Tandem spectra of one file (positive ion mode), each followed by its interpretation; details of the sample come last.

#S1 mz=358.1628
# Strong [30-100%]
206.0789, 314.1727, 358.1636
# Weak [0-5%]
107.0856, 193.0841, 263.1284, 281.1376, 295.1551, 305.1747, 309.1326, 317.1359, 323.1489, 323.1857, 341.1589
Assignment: C18H25NNaO5+; most likely C18H25NO5 as [M+Na]+. No structure assigned. (p = 0.87). Retention 450 s.
Peaks: m/z 358.1636 C18H25NNaO5+ (precursor) | m/z 314.1727 C17H25NNaO3+ | m/z 206.0789 C9H13NNaO3+ | m/z 193.0841 C9H14NaO3+

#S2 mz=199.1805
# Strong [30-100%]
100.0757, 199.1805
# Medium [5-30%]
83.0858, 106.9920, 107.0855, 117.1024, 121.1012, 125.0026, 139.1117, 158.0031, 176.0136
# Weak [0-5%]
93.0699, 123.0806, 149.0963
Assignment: C11H23N2O+; most likely C11H22N2O as [M+H]+. No structure assigned. (p = 0.73). Retention 452 s.
Peaks: m/z 199.1805 C11H23N2O+ (precursor) | m/z 139.1117 C9H15O+ | m/z 121.1012 C9H13+ | m/z 117.1024 C5H13N2O+ | m/z 107.0855 C8H11+ | m/z 100.0757 C5H10NO+ | m/z 93.0699 C7H9+ | m/z 83.0858 C6H11+

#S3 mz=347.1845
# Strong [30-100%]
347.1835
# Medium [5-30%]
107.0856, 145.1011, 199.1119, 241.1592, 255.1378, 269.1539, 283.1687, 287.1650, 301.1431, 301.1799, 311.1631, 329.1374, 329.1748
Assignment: Ion formula probably C20H27O5+. (p = 0.81). Retention 453 s.
Peaks: m/z 347.1835 C20H27O5+ (precursor) | m/z 329.1748 C20H25O4+ | m/z 301.1799 C19H25O3+ | m/z 301.1431 C18H21O4+ | m/z 287.1650 C18H23O3+ | m/z 283.1687 C19H23O2+ | m/z 269.1539 C18H21O2+ | m/z 255.1378 C17H19O2+ | m/z 241.1592 C17H21O+ | m/z 199.1119 C14H15O+ | m/z 145.1011 C11H13+ | m/z 107.0856 C8H11+

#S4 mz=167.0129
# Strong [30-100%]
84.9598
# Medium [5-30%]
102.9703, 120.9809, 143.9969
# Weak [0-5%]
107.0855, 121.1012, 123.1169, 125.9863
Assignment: Likely inorganic or metal-containing ion. (p = 0.80). Retention 454 s.

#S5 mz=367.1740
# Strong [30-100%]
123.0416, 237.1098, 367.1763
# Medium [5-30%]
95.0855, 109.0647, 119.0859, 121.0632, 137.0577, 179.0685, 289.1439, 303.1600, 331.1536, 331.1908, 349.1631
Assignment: Ion formula probably C18H24N4NaO3+. (p = 0.57). Retention 455 s.
Peaks: m/z 367.1763 C18H24N4NaO3+ (precursor) | m/z 349.1631 C18H22N4NaO2+ | m/z 179.0685 C8H12NaO3+ | m/z 137.0577 C6H10NaO2+ | m/z 123.0416 C5H8NaO2+ | m/z 121.0632 C6H10NaO+ | m/z 119.0859 C9H11+ | m/z 109.0647 C7H9O+ | m/z 95.0855 C7H11+

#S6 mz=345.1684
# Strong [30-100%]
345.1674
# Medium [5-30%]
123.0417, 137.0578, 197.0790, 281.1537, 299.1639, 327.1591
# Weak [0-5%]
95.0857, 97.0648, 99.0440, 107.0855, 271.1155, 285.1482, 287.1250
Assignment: Losses from the precursor: CH2O2 to 299.1639, C2H4O2 to 285.1482. Low-mass fragments fit 107.0855 C8H11+, 99.0440 C5H7O2+, 97.0648 C6H9O+, 95.0857 C7H11+. No confident formula. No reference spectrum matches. Retention 458 s.

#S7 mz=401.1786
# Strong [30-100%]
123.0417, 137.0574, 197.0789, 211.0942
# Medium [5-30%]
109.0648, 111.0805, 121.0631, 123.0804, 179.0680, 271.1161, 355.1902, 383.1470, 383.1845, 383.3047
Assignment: C17H30NaO9+; most likely C17H30O9 as [M+Na]+. No structure assigned. A better scan would help confirm this. (p = 0.82). Retention 459 s.
Peaks: m/z 271.1161 C11H20NaO6+ | m/z 211.0942 C9H16NaO4+ | m/z 197.0789 C8H14NaO4+ | m/z 179.0680 C8H12NaO3+ | m/z 137.0574 C6H10NaO2+ | m/z 123.0417 C5H8NaO2+ | m/z 121.0631 C6H10NaO+ | m/z 111.0805 C7H11O+ | m/z 109.0648 C7H9O+

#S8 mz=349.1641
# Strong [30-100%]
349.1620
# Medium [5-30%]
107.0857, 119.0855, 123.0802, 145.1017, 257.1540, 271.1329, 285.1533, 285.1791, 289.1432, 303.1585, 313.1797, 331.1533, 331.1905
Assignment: Losses from the precursor: H2O to 331.1533, CH2O2 to 303.1585, C2H4O2 to 289.1432. Low-mass fragments fit 145.1017 C11H13+, 119.0855 C9H11+, 107.0857 C8H11+. No confident formula. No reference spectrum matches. Retention 460 s.

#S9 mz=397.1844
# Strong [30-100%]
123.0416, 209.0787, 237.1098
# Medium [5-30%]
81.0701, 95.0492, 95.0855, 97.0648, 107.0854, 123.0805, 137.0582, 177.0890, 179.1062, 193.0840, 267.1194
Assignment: Low-mass fragments fit 107.0854 C8H11+, 97.0648 C6H9O+, 95.0855 C7H11+, 95.0492 C6H7O+, 81.0701 C6H9+. No confident formula. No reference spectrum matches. Retention 465 s.

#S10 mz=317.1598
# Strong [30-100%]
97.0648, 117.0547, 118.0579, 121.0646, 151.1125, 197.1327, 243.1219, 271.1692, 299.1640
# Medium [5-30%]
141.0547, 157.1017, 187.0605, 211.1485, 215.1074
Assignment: Ion formula probably C15H25O7+. (p = 0.54). Retention 466 s.
Peaks: m/z 243.1219 C12H19O5+ | m/z 215.1074 C14H15O2+ | m/z 187.0605 C8H11O5+ | m/z 157.1017 C12H13+ | m/z 151.1125 C10H15O+ | m/z 141.0547 C7H9O3+ | m/z 121.0646 C8H9O+ | m/z 117.0547 C5H9O3+ | m/z 97.0648 C6H9O+

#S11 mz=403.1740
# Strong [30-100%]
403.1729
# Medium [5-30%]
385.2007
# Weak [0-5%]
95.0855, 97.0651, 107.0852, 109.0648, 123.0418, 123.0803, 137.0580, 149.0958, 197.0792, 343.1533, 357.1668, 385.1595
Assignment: Ion formula probably C20H28NaO7+. A better scan would help confirm this. (p = 0.72). Retention 468 s.
Peaks: m/z 403.1729 C20H28NaO7+ (precursor) | m/z 357.1668 C19H26NaO5+ | m/z 343.1533 C20H23O5+ | m/z 197.0792 C8H14NaO4+ | m/z 149.0958 C10H13O+ | m/z 137.0580 C6H10NaO2+ | m/z 123.0418 C5H8NaO2+ | m/z 109.0648 C7H9O+ | m/z 107.0852 C8H11+ | m/z 97.0651 C6H9O+ | m/z 95.0855 C7H11+

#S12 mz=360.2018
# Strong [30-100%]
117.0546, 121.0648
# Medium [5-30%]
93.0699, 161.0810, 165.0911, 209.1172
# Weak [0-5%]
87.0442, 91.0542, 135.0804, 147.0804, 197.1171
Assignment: [M+NH4]+ of C17H26O7, probably COC(=O)COCCOCCOCCOCCOc1ccccc1. Class: Phenol ethers. (p = 0.72). Retention 470 s.
Peaks: m/z 209.1172 C12H17O3+ | m/z 165.0911 C10H13O2+ | m/z 161.0810 C7H13O4+ | m/z 121.0648 C8H9O+ | m/z 117.0546 C5H9O3+ | m/z 93.0699 C7H9+ | m/z 87.0442 C4H7O2+
Structure candidates for C17H26O7 [M+NH4]+, most likely first: 72% COC(=O)COCCOCCOCCOCCOc1ccccc1 | 28% other

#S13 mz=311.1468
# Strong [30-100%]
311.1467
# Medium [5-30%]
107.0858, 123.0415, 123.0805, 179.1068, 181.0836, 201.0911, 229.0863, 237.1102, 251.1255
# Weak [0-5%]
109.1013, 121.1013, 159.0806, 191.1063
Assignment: Ion formula probably C14H24NaO6+. (p = 0.85). Retention 470 s.
Peaks: m/z 311.1467 C14H24NaO6+ (precursor) | m/z 251.1255 C12H20NaO4+ | m/z 237.1102 C11H18NaO4+ | m/z 201.0911 C13H13O2+ | m/z 191.1063 C12H15O2+ | m/z 181.0836 C8H14NaO3+ | m/z 179.1068 C11H15O2+ | m/z 159.0806 C11H11O+ | m/z 123.0415 C5H8NaO2+ | m/z 121.1013 C9H13+ | m/z 109.1013 C8H13+ | m/z 107.0858 C8H11+

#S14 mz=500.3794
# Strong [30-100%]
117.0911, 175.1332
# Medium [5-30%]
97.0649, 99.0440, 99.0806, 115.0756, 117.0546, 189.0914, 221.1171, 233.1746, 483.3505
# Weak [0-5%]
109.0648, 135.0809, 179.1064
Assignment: [M+NH4]+ of C24H50O9, probably PPG (8), CC(O)COC(C)COC(C)COC(C)COC(C)COC(C)COC(C)COC(C)CO. Class: Organooxygen compounds. (p = 0.73). Retention 470 s.
Peaks: m/z 233.1746 C12H25O4+ | m/z 221.1171 C13H17O3+ | m/z 189.0914 C12H13O2+ | m/z 179.1064 C11H15O2+ | m/z 175.1332 C9H19O3+ | m/z 135.0809 C9H11O+ | m/z 117.0911 C6H13O2+ | m/z 117.0546 C5H9O3+ | m/z 115.0756 C6H11O2+ | m/z 109.0648 C7H9O+ | m/z 99.0806 C6H11O+ | m/z 99.0440 C5H7O2+ | m/z 97.0649 C6H9O+
Structure candidates for C24H50O9 [M+NH4]+, most likely first: 73% PPG (8), CC(O)COC(C)COC(C)COC(C)COC(C)COC(C)COC(C)COC(C)CO | 5% OCCCOCCCOCCCOCCCOCCCOCCCOCCCOCCCO | 4% CC(O)COC(C)COC(C)COC(C)COCC(C)OCC(C)OCC(C)OCC(C)O | 18% other

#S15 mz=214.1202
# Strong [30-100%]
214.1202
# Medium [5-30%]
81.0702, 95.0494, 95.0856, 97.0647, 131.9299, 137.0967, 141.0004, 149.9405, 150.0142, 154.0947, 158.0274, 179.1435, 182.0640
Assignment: The ion is C12H17NNaO+. Another ion of the same compound would help confirm this. Retention 471 s.

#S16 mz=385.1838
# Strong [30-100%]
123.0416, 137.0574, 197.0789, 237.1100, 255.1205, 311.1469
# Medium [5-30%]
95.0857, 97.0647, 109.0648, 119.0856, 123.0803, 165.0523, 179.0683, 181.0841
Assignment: Ion formula probably C17H30NaO8+. (p = 0.65). Retention 472 s.
Peaks: m/z 311.1469 C14H24NaO6+ | m/z 255.1205 C11H20NaO5+ | m/z 237.1100 C11H18NaO4+ | m/z 197.0789 C8H14NaO4+ | m/z 181.0841 C8H14NaO3+ | m/z 179.0683 C8H12NaO3+ | m/z 165.0523 C7H10NaO3+ | m/z 137.0574 C6H10NaO2+ | m/z 123.0416 C5H8NaO2+ | m/z 119.0856 C9H11+ | m/z 109.0648 C7H9O+ | m/z 97.0647 C6H9O+ | m/z 95.0857 C7H11+

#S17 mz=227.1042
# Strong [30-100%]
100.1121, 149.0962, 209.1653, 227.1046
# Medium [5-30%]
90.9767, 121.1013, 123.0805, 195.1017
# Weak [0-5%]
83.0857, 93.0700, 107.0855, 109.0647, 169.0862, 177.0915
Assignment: The ion is C13H16NaO2+. Another ion of the same compound would help confirm this. Some main peaks are unassigned, so the spectrum may be mixed. Retention 472 s.

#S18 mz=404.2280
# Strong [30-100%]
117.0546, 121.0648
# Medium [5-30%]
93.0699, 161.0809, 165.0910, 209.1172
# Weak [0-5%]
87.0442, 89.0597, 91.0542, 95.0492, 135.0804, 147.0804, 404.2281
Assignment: [M+NH4]+ of C19H30O8; best candidate, uncertain: COC(=O)COCCOCCOCCOCCOCCOc1ccccc1. Class: Phenol ethers. (p = 0.69). Retention 473 s.
Peaks: m/z 404.2281 C19H34NO8+ (precursor) | m/z 209.1172 C12H17O3+ | m/z 165.0910 C10H13O2+ | m/z 161.0809 C7H13O4+ | m/z 121.0648 C8H9O+ | m/z 117.0546 C5H9O3+ | m/z 93.0699 C7H9+ | m/z 87.0442 C4H7O2+
Structure candidates for C19H30O8 [M+NH4]+, most likely first: 69% COC(=O)COCCOCCOCCOCCOCCOc1ccccc1 | 31% other

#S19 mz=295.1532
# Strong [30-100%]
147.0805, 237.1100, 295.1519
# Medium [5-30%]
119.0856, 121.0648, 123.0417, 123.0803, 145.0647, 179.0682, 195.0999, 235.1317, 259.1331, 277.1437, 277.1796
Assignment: Losses from the precursor: H2O to 277.1437, 2 H2O to 259.1331, C2H4O2 to 235.1317. Low-mass fragments fit 121.0648 C8H9O+, 119.0856 C9H11+. No confident formula. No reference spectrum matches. Retention 476 s.

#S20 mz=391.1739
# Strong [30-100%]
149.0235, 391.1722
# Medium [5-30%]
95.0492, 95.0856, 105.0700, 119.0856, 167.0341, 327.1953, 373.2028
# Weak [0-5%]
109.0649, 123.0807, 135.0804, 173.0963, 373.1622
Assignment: Low-mass fragments fit 119.0856 C9H11+, 105.0700 C8H9+, 95.0856 C7H11+, 95.0492 C6H7O+. Ranked ion formulas (unconfirmed): C19H28NaO7+, score 0.24. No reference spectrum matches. Retention 477 s.

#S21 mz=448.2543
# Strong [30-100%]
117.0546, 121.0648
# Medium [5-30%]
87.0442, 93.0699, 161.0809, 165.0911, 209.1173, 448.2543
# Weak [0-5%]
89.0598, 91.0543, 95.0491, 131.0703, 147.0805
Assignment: [M+NH4]+ of C21H34O9, probably COC(=O)COCCOCCOCCOCCOCCOCCOc1ccccc1. Class: Phenol ethers. (p = 0.72). Retention 477 s.
Peaks: m/z 448.2543 C21H38NO9+ (precursor) | m/z 209.1173 C12H17O3+ | m/z 165.0911 C10H13O2+ | m/z 161.0809 C7H13O4+ | m/z 121.0648 C8H9O+ | m/z 117.0546 C5H9O3+ | m/z 93.0699 C7H9+ | m/z 87.0442 C4H7O2+
Structure candidates for C21H34O9 [M+NH4]+, most likely first: 72% COC(=O)COCCOCCOCCOCCOCCOCCOc1ccccc1 | 28% other

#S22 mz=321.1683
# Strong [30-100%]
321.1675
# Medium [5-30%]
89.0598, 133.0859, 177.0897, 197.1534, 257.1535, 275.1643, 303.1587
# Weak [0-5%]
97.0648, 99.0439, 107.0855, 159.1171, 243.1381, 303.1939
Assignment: Losses from the precursor: H2O to 303.1587. Low-mass fragments fit 159.1171 C12H15+, 133.0859 C6H13O3+, 107.0855 C8H11+, 99.0439 C5H7O2+, 97.0648 C6H9O+, 89.0598 C4H9O2+. Often a marker: 133.0859 (polyethylene glycol unit), 89.0598 (polyethylene glycol unit); isomers are possible. No confident formula. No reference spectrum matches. Retention 478 s.

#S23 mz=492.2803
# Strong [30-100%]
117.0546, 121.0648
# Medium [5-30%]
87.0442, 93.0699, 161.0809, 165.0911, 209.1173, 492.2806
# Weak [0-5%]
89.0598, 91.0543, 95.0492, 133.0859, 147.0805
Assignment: [M+NH4]+ of C23H38O10; best candidate, uncertain: COC(=O)COCCOCCOCCOCCOCCOCCOCCOc1ccccc1. Class: Phenol ethers. (p = 0.64). Retention 479 s.
Peaks: m/z 492.2806 C23H42NO10+ (precursor) | m/z 209.1173 C12H17O3+ | m/z 165.0911 C10H13O2+ | m/z 161.0809 C7H13O4+ | m/z 147.0805 C10H11O+ | m/z 121.0648 C8H9O+ | m/z 117.0546 C5H9O3+ | m/z 93.0699 C7H9+ | m/z 87.0442 C4H7O2+
Structure candidates for C23H38O10 [M+NH4]+, most likely first: 64% COC(=O)COCCOCCOCCOCCOCCOCCOCCOc1ccccc1 | 4% O=C(O)CCOCCOCCOCCOCCOCCOCCOCCOc1ccccc1 | 32% other

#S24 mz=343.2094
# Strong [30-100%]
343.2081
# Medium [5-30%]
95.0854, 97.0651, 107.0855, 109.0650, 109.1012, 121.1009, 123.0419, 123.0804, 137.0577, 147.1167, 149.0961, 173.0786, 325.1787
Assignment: Ion formula probably C16H32NaO6+. A better scan would help confirm this. (p = 0.78). Retention 480 s.
Peaks: m/z 343.2081 C16H32NaO6+ (precursor) | m/z 173.0786 C6H14NaO4+ | m/z 149.0961 C10H13O+ | m/z 147.1167 C11H15+ | m/z 137.0577 C6H10NaO2+ | m/z 123.0419 C5H8NaO2+ | m/z 121.1009 C9H13+ | m/z 109.1012 C8H13+ | m/z 109.0650 C7H9O+ | m/z 107.0855 C8H11+ | m/z 97.0651 C6H9O+ | m/z 95.0854 C7H11+

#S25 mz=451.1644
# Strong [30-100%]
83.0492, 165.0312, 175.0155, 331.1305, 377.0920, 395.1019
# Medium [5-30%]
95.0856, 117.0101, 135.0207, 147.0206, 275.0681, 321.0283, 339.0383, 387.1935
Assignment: Ion formula probably C19H33O8P2+. (p = 0.61). Retention 481 s.
Peaks: m/z 395.1019 C15H25O8P2+ | m/z 377.0920 C15H23O7P2+ | m/z 321.0283 C11H15O7P2+ | m/z 175.0155 C6H8O4P+ | m/z 165.0312 C5H10O4P+ | m/z 147.0206 C5H8O3P+ | m/z 135.0207 C4H8O3P+ | m/z 95.0856 C7H11+ | m/z 83.0492 C5H7O+

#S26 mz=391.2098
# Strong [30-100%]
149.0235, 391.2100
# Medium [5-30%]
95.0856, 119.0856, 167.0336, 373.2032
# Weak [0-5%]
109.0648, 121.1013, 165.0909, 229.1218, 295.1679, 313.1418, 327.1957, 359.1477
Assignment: C22H31O6+; most likely C22H30O6 as [M+H]+. No structure assigned. (p = 0.87). Retention 481 s.
Peaks: m/z 391.2100 C22H31O6+ (precursor) | m/z 327.1957 C21H27O3+ | m/z 229.1218 C15H17O2+ | m/z 167.0336 C8H7O4+ | m/z 165.0909 C10H13O2+ | m/z 149.0235 C8H5O3+ | m/z 121.1013 C9H13+ | m/z 119.0856 C9H11+ | m/z 109.0648 C7H9O+ | m/z 95.0856 C7H11+

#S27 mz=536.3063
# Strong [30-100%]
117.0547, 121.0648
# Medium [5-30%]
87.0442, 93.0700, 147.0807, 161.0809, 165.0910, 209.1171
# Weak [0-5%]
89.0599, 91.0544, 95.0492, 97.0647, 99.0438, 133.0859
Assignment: [M+NH4]+ of C25H42O11; best candidate, uncertain: COC(=O)COCCOCCOCCOCCOCCOCCOCCOCCOc1ccccc1. Class: Phenol ethers. (p = 0.56). Retention 484 s.
Peaks: m/z 209.1171 C12H17O3+ | m/z 165.0910 C10H13O2+ | m/z 161.0809 C7H13O4+ | m/z 147.0807 C10H11O+ | m/z 121.0648 C8H9O+ | m/z 117.0547 C5H9O3+ | m/z 95.0492 C6H7O+ | m/z 93.0700 C7H9+ | m/z 87.0442 C4H7O2+
Structure candidates for C25H42O11 [M+NH4]+, most likely first: 56% COC(=O)COCCOCCOCCOCCOCCOCCOCCOCCOc1ccccc1 | 8% O=C(O)CCOCCOCCOCCOCCOCCOCCOCCOCCOc1ccccc1 | 36% other

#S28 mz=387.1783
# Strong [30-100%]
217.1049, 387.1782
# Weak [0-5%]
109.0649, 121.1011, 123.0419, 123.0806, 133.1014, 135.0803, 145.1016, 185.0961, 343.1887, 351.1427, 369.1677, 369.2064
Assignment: C20H28NaO6+; most likely C20H28O6 as [M+Na]+. No structure assigned. (p = 0.81). Retention 485 s.
Peaks: m/z 387.1782 C20H28NaO6+ (precursor) | m/z 369.1677 C20H26NaO5+ | m/z 343.1887 C19H28NaO4+ | m/z 217.1049 C8H18NaO5+ | m/z 185.0961 C13H13O+ | m/z 145.1016 C11H13+ | m/z 135.0803 C9H11O+ | m/z 133.1014 C10H13+ | m/z 123.0419 C5H8NaO2+ | m/z 121.1011 C9H13+ | m/z 109.0649 C7H9O+

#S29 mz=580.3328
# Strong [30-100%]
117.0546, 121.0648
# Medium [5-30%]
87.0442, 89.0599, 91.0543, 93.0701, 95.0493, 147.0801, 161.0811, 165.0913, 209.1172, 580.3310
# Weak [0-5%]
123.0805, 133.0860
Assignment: [M+NH4]+ of C27H46O12; best candidate, uncertain: COC(=O)COCCOCCOCCOCCOCCOCCOCCOCCOCCOc1ccccc1. (p = 0.57). Retention 487 s.
Peaks: m/z 580.3310 C27H50NO12+ (precursor) | m/z 209.1172 C12H17O3+ | m/z 165.0913 C10H13O2+ | m/z 161.0811 C7H13O4+ | m/z 147.0801 C10H11O+ | m/z 121.0648 C8H9O+ | m/z 117.0546 C5H9O3+ | m/z 95.0493 C6H7O+ | m/z 93.0701 C7H9+ | m/z 91.0543 C7H7+ | m/z 89.0599 C4H9O2+ | m/z 87.0442 C4H7O2+
Structure candidates for C27H46O12 [M+NH4]+, most likely first: 57% COC(=O)COCCOCCOCCOCCOCCOCCOCCOCCOCCOc1ccccc1 | 6% O=C(O)CCOCCOCCOCCOCCOCCOCCOCCOCCOCCOc1ccccc1 | 37% other

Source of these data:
Source given for the study: environmental samples
Instrument: Q Exactive
Setting: dark incubation experiment
Extract: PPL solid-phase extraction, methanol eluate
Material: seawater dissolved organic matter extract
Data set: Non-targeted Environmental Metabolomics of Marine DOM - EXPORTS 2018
